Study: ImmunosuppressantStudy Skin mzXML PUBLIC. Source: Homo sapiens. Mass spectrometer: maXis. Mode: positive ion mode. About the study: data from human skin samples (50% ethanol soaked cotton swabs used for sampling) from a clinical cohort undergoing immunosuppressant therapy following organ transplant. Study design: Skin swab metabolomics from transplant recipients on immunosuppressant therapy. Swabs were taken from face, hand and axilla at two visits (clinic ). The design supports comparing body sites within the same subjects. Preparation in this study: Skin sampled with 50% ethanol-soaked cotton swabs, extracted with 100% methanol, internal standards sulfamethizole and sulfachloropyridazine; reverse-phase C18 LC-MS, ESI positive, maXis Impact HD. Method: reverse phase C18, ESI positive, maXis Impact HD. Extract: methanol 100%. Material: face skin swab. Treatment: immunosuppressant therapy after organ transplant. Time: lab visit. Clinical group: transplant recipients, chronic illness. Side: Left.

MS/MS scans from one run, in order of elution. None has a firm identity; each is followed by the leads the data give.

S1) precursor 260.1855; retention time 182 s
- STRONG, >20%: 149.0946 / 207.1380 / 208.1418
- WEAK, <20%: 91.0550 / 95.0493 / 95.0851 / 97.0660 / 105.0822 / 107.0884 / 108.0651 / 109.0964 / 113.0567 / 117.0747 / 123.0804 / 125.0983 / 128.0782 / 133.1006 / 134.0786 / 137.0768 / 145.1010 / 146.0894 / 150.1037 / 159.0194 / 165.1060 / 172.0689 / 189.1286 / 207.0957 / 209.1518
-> Ion formula probably C13H26NO4+.
Peak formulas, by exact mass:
  207.1380 C13H19O2+ (2 H2O + NH3 lost)
  189.1286 C13H17O+ (H9NO3 lost)
  150.1037 C10H14O+•
  145.1010 C11H13+
  133.1006 C10H13+
  123.0804 C8H11O+
  95.0851 C7H11+
  95.0493 C6H7O+
  91.0550 C7H7+

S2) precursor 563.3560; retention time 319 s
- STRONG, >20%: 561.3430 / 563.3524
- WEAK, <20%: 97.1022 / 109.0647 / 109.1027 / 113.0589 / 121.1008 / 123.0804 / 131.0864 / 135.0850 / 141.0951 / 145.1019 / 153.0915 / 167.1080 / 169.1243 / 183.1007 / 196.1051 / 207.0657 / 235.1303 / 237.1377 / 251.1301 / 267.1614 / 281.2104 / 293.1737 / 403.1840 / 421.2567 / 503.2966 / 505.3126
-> Small ions: 145.1019 C11H13+, 131.0864 C10H11+, 121.1008 C9H13+, 97.1022 C7H13+. No formula scored well. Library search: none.

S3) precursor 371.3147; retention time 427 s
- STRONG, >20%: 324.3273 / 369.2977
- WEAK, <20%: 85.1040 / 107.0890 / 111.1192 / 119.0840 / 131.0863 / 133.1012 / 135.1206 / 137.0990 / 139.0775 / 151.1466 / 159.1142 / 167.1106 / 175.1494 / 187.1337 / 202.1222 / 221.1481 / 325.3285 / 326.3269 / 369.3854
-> Small ions: 133.1012 C10H13+, 131.0863 C10H11+. No formula scored well. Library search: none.

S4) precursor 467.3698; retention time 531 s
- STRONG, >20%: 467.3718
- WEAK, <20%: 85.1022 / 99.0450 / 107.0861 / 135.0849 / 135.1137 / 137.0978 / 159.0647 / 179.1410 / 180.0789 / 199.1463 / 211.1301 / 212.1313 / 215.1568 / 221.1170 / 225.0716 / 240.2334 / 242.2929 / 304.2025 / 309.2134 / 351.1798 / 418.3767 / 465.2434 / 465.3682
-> Small ions: 107.0861 C8H11+, 99.0450 C5H7O2+, 85.1022 C6H13+. No formula scored well. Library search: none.

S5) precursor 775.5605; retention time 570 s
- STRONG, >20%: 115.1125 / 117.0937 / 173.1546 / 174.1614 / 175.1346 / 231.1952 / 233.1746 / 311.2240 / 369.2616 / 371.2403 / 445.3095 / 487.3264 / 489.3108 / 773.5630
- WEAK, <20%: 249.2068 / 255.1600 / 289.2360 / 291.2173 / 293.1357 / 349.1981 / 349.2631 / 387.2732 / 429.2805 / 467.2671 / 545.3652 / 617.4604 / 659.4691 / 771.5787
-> Small ions: 173.1546 C10H21O2+, 115.1125 C7H15O+. No formula scored well. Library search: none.

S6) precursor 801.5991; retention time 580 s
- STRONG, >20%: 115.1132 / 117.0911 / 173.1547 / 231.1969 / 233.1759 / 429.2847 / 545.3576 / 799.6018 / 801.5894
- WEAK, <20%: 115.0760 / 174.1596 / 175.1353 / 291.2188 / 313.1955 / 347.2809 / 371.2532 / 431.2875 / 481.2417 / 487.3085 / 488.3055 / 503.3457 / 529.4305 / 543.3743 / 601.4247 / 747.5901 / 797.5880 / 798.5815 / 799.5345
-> Small ions: 173.1547 C10H21O2+, 115.0760 C6H11O2+. No formula scored well. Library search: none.

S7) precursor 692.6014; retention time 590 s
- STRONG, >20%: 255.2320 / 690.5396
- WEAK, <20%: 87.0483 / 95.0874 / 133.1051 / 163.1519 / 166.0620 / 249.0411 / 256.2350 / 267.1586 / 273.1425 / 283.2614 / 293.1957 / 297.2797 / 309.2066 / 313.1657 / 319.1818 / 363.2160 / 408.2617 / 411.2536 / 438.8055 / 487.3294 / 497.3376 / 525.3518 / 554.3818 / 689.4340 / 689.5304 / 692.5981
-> Candidate ion formulas, none certain: C39H82NO8+ (39% of fragment height). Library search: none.
